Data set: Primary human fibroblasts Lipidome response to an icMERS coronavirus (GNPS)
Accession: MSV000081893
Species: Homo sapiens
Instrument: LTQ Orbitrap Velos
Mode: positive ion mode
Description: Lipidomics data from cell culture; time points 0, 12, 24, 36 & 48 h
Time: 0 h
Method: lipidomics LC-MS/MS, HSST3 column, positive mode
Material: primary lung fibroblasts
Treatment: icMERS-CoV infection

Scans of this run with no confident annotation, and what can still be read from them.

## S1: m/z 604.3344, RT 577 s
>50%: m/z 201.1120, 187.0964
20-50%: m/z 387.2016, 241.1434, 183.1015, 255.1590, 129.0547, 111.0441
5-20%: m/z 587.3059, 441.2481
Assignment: Best ion formula, uncertain: C29H50NO12+.
Fragment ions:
111.0441 C6H7O2+
129.0547 C6H9O3+
183.1015 C10H15O3+
187.0964 C9H15O4+
201.1120 C10H17O4+
241.1434 C13H21O4+
255.1590 C14H23O4+
387.2016 C19H31O8+
441.2481 C23H37O8+ (loss of C6H13NO4)
587.3059 C29H47O12+ (loss of NH3)

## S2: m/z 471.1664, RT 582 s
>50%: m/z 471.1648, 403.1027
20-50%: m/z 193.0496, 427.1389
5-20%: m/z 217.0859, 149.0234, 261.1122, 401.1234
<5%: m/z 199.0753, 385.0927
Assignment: Best ion formula, uncertain: C25H27O9+.
Ranked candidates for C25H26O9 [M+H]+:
O=C1OCCCCCOC(=O)c2ccc(cc2)C(=O)OCCOCCOC(=O)c2ccc1cc2 (in silico), p=0.09
CC1(C)COC(=O)c2ccc(cc2)C(=O)OCCOCCOC(=O)c2ccc(cc2)C(=O)OC1 (in silico), p=0.03
something else, p=0.88
Fragment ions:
149.0234 C8H5O3+
193.0496 C10H9O4+
199.0753 C13H11O2+
217.0859 C13H13O3+
261.1122 C15H17O4+
385.0927 C20H17O8+ (loss of C5H10O)
401.1234 C21H21O8+ (loss of C4H6O)
403.1027 C20H19O9+ (loss of C5H8)
427.1389 C23H23O8+ (loss of C2H4O)
471.1648 C25H27O9+ precursor

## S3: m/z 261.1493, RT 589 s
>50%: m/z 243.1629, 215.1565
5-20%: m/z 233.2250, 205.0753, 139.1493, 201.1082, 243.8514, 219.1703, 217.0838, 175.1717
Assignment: Ion formula C16H21O3+; adduct and structure open. A better scan would help confirm this. Some main peaks are unassigned, so the spectrum may be mixed.

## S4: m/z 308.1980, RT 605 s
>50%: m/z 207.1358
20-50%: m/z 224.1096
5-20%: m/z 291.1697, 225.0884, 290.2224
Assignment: Ion C16H26N3O3+, likely [M+H]+ of C16H25N3O3; structure open. A better scan would help confirm this.
Fragment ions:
207.1358 C11H17N3O+•
291.1697 C16H23N2O3+ (loss of NH3)

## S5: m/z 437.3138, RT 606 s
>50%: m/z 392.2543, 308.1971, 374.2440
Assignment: Best ion formula, uncertain: C23H41N4O4+.
Fragment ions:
308.1971 C16H26N3O3+ (loss of C7H15NO)
374.2440 C21H32N3O3+ (loss of C2H9NO)
392.2543 C21H34N3O4+ (loss of C2H7N)

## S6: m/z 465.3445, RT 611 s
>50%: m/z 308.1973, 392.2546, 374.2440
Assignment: Ranked ion formulas (unconfirmed): C25H45N4O4+ (96% of fragment height).

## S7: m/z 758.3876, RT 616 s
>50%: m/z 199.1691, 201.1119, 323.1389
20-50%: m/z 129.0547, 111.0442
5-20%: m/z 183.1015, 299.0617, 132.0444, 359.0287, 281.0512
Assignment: Ranked ion formulas (unconfirmed): C39H56N3O12+ (100% of fragment height).

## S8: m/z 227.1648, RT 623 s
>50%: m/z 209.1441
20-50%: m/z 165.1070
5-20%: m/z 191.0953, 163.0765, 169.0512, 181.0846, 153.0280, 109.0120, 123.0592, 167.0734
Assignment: Ion formula C13H23O3+; adduct and structure open. A better scan would help confirm this. Some main peaks are unassigned, so the spectrum may be mixed.
